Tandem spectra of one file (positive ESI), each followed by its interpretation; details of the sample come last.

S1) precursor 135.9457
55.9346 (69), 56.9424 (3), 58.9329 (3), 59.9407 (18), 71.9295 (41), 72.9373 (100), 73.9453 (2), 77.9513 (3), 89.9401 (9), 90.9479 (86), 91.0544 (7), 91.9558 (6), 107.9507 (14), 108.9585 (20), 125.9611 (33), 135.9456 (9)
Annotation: Likely inorganic or metal-containing ion. Elutes at 62 s.

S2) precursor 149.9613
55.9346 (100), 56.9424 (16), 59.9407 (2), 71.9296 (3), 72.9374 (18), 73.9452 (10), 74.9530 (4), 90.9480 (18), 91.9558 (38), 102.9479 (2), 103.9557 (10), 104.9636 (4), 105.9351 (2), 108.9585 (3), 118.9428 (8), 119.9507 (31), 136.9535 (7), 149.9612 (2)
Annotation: Likely inorganic or metal-containing ion. Elutes at 64 s.

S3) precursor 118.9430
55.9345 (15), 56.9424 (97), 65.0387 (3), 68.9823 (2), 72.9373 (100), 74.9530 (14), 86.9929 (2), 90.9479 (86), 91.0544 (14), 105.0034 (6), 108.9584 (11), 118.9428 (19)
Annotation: Likely inorganic or metal-containing ion. Elutes at 62 s.

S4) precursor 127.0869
53.0388 (3), 55.0180 (5, C3H3O+ (C3H8N2 lost)), 56.0497 (28, C3H6N+ (C3H5NO lost)), 57.0701 (8, C4H9+ (C2H2N2O lost)), 60.9866 (2), 67.0544 (8, C5H7+ (CH4N2O lost)), 80.9454 (4), 81.0338 (4), 84.0810 (100, C5H10N+ (HNCO lost)), 85.0511 (2), 90.9036 (6), 97.0078 (3), 99.0038 (3), 99.0443 (2), 109.0288 (4), 116.9664 (8), 127.0868 (30, precursor)
Annotation: Likely formula C6H10N2O ([M+H]+, ion C6H11N2O+). Elutes at 63 s.
Possible structures for C6H10N2O [M+H]+ (probability): C=CC1NC(=O)NC1C (in silico) (0.14); 4-ethyl-5,6-dihydro-1H-pyrimidin-2-one, CCC1=NC(=O)NCC1 (0.10); 5-ethyl-3,4-dihydro-1H-pyrimidin-2-one, CCC1=CNC(=O)NC1 (0.06); 5-ethyl-4-methyl-1,3-oxazol-2-amine, CCc1oc(N)nc1C (0.04); 4-ethyl-5-methyl-1,3-oxazol-2-amine, CCc1nc(N)oc1C (0.04); something else (0.62)

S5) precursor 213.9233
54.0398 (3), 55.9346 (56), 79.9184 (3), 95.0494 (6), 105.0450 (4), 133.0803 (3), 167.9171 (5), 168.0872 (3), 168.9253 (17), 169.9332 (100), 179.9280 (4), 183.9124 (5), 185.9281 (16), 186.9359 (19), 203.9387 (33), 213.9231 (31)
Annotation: Likely inorganic or metal-containing ion. Elutes at 63 s.

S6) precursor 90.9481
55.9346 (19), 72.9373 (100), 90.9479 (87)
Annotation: Likely inorganic or metal-containing ion. Elutes at 64 s.

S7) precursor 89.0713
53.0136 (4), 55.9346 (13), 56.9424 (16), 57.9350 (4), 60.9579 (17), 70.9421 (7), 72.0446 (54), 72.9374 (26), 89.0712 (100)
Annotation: Likely formula C3H8N2O ([M+H]+, ion C3H9N2O+). Elutes at 63 s.

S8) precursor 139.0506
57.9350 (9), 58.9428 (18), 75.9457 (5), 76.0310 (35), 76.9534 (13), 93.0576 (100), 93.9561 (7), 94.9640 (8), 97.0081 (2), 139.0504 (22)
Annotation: Likely formula C6H6N2O2 ([M+H]+, ion C6H7N2O2+). Elutes at 64 s.

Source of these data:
Species: Mus musculus
MS platform: Orbitrap ID-X
Preparation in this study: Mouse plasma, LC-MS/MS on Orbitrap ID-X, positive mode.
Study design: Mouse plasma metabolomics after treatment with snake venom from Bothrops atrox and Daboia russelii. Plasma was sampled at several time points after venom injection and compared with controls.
This injection: material: plasma; method: positive mode, Orbitrap ID-X; time: 24 h; treatment: Bothrops atrox venom
Data set: Snake Metabolomics bothrops Daboia
Repository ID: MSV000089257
